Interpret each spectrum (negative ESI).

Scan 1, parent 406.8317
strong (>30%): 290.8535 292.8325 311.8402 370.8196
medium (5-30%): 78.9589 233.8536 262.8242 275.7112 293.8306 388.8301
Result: Reads as inorganic or metal-containing ion. Confidence 0.80. The spectrum may be mixed. It comes off at 767 s. CE 40.

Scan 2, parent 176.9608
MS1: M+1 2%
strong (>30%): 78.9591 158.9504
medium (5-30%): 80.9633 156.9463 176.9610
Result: Reads as inorganic or metal-containing ion. Confidence 0.80. It comes off at 768 s. CE 40.

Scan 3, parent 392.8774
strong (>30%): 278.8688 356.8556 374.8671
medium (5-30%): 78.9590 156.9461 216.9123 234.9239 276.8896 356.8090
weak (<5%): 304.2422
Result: Reads as inorganic or metal-containing ion. Confidence 0.80. It comes off at 768 s. CE 40.

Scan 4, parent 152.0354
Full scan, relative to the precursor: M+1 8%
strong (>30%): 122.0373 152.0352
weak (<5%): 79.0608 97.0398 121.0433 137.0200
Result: C7H6NO3-; most likely C7H7NO3 as [M-H]-. No structure assigned. It comes off at 768 s. CE 40.

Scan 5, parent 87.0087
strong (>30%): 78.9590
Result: Best ion formula, uncertain: C3H3O3-. Much of the strong signal is not assigned to this ion. The spectrum may be mixed. It comes off at 768 s. CE 40.

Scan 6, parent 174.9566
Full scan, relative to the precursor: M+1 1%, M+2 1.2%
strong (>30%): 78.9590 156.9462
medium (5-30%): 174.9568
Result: Likely Medronic acid, O=P(O)(O)CP(=O)(O)O (CH6O6P2, [M-H]-). Class: Organic phosphonic acids and derivatives. Confidence 0.81. It comes off at 768 s. CE 40.
Chance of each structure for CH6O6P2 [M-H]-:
  Medronic acid, O=P(O)(O)CP(=O)(O)O 81%
  not listed 19%
Assigned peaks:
  78.9590 O3P- metaphosphate
  156.9462 CH3O5P2-
  174.9568 CH5O6P2- (precursor)

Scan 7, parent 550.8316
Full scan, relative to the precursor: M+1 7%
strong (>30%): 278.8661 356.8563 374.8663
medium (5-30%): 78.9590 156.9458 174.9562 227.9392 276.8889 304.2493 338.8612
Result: Reads as inorganic or metal-containing ion. Confidence 0.80. It comes off at 769 s. CE 40.

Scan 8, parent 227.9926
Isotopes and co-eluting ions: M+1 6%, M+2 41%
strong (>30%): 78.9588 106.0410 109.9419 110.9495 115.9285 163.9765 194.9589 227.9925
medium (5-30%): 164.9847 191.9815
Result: Reads as inorganic or metal-containing ion. Confidence 0.80. It comes off at 769 s. CE 40.

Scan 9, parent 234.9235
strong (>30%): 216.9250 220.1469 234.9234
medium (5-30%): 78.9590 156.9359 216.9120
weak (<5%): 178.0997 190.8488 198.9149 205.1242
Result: Reads as inorganic or metal-containing ion. Confidence 0.80. The spectrum may be mixed. It comes off at 769 s. CE 40.

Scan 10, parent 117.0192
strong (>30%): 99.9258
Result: Best ion formula, uncertain: C4H5O4-. The spectrum may be mixed. It comes off at 770 s. CE 40.

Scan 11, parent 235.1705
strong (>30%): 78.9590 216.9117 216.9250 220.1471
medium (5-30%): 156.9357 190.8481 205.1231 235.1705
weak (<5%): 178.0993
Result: Tentatively 2,6-di-tert-butyl-4-methoxyphenol, COc1cc(C(C)(C)C)c(O)c(C(C)(C)C)c1 (C15H24O2, [M-H]-). The spectrum may be mixed. It comes off at 771 s. CE 40.

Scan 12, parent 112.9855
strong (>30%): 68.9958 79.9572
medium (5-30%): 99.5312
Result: C2F3O2-; most likely C2HF3O2 as [M-H]-. No structure assigned. Class: Carboxylic acids and derivatives. Confidence 0.76. The spectrum may be mixed. It comes off at 771 s. CE 40.
Chance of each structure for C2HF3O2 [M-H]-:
  Trifluoroacetic acid, O=C(O)C(F)(F)F 47%
  2,2-difluoro-2-hydroxyacetyl fluoride, O=C(F)C(O)(F)F 5%
  3,3,4-trifluorodioxetane, FC1OOC1(F)F 4%
  not listed 44%
Assigned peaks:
  68.9958 CF3-

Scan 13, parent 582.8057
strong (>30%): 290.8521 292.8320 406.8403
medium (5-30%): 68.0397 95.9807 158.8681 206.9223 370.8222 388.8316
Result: Reads as inorganic or metal-containing ion. Confidence 0.80. It comes off at 772 s. CE 40.

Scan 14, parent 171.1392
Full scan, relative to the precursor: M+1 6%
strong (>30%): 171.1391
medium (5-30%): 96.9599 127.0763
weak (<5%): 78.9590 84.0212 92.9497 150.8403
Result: Composition C10H19O2-; not identified further. It comes off at 773 s. CE 40.

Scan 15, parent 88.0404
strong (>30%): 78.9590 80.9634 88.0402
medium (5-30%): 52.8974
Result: Best ion formula, uncertain: C3H6NO2-. Much of the strong signal is not assigned to this ion. The spectrum may be mixed. It comes off at 773 s. CE 40.

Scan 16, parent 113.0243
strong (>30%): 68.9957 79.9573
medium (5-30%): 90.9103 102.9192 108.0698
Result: Reads as inorganic or metal-containing ion. Confidence 0.65. The spectrum may be mixed. It comes off at 775 s. CE 40.

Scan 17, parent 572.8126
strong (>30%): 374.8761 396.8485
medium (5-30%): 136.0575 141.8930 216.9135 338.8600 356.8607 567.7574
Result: Reads as inorganic or metal-containing ion. Confidence 0.80. It comes off at 775 s. CE 40.

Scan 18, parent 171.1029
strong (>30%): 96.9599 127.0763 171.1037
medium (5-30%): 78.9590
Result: Best ion formula, uncertain: C9H15O3-. The spectrum may be mixed. It comes off at 775 s. CE 40.

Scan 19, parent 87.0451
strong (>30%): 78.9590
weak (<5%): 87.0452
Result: Best ion formula, uncertain: C4H7O2-. Much of the strong signal is not assigned to this ion. The spectrum may be mixed. It comes off at 776 s. CE 40.

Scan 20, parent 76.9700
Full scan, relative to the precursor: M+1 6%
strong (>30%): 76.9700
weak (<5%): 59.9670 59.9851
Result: Reads as inorganic or metal-containing ion. This scan alone may not settle the call. Confidence 0.78. It comes off at 776 s. CE 40.

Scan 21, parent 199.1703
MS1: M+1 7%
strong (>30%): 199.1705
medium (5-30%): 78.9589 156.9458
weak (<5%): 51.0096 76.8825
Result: Best ion formula, uncertain: C12H23O2-. It comes off at 776 s. CE 40.

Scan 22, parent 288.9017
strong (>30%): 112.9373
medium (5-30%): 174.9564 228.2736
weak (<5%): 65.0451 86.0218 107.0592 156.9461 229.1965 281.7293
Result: Reads as inorganic or metal-containing ion. Confidence 0.65. It comes off at 776 s. CE 40.

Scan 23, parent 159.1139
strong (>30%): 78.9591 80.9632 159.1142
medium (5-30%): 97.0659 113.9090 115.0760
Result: Best ion formula, uncertain: C7H15N2O2-. The spectrum may be mixed. It comes off at 777 s. CE 40.

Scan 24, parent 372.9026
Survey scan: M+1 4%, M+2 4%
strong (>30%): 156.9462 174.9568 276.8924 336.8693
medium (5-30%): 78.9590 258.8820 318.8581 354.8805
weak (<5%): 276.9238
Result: Reads as inorganic or metal-containing ion. Confidence 0.80. It comes off at 778 s. CE 40.

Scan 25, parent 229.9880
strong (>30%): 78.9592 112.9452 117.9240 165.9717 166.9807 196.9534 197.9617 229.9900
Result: Reads as inorganic or metal-containing ion. Confidence 0.65. It comes off at 778 s. CE 40.

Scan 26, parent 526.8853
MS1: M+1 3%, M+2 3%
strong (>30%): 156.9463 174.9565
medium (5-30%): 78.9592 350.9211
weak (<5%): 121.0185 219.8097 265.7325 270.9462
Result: Reads as inorganic or metal-containing ion. Confidence 0.80. It comes off at 778 s. CE 40.

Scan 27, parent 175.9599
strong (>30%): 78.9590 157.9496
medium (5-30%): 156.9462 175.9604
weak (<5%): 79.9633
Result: Reads as inorganic or metal-containing ion. Confidence 0.80. It comes off at 778 s. CE 40.

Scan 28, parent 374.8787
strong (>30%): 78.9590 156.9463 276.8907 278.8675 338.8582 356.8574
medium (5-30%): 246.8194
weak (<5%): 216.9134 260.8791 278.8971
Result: Reads as inorganic or metal-containing ion. Confidence 0.80. The spectrum may be mixed. It comes off at 779 s. CE 40.

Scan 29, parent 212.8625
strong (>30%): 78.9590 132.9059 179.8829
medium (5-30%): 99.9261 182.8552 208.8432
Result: Reads as inorganic or metal-containing ion. Confidence 0.65. The spectrum may be mixed. It comes off at 779 s. CE 40.

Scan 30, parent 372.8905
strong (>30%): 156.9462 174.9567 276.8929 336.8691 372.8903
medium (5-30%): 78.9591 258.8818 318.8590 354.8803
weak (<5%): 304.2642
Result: Reads as inorganic or metal-containing ion. Confidence 0.80. The spectrum may be mixed. It comes off at 779 s. CE 40.

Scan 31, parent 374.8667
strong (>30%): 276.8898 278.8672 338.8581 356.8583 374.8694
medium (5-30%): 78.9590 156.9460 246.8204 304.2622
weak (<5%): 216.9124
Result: Reads as inorganic or metal-containing ion. Confidence 0.80. The spectrum may be mixed. It comes off at 779 s. CE 40.

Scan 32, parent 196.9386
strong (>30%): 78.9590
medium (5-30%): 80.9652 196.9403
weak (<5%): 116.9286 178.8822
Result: Likely Medronic acid, O=P(O)(O)CP(=O)(O)O (CH6O6P2, [M+Na-2H]-). Class: Organic phosphonic acids and derivatives. This ion alone may not settle the call. Confidence 0.75. It comes off at 780 s. CE 40.
Assigned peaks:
  78.9590 O3P- metaphosphate
  196.9403 CH4NaO6P2- (precursor)

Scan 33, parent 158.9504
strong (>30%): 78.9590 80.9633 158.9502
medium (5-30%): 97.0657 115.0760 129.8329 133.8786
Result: Reads as inorganic or metal-containing ion. Confidence 0.80. The spectrum may be mixed. It comes off at 781 s. CE 40.

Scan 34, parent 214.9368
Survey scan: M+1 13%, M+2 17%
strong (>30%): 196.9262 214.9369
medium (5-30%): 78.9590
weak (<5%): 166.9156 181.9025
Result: Reads as inorganic or metal-containing ion. Confidence 0.80. It comes off at 781 s. CE 40.

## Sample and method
Mass spectrometer: Thermo Q Exactive HF-X Orbitrap
Preparation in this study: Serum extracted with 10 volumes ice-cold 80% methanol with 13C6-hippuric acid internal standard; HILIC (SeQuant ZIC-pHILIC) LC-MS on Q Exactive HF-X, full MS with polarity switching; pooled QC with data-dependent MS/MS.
Sample metadata: method: negative ion data-dependent MS/MS; run type: pooled QC; material: Blood (serum); chromatography: HILIC; SeQuant ZIC- pHILIC (150 x 2.1mm,5um)
Title: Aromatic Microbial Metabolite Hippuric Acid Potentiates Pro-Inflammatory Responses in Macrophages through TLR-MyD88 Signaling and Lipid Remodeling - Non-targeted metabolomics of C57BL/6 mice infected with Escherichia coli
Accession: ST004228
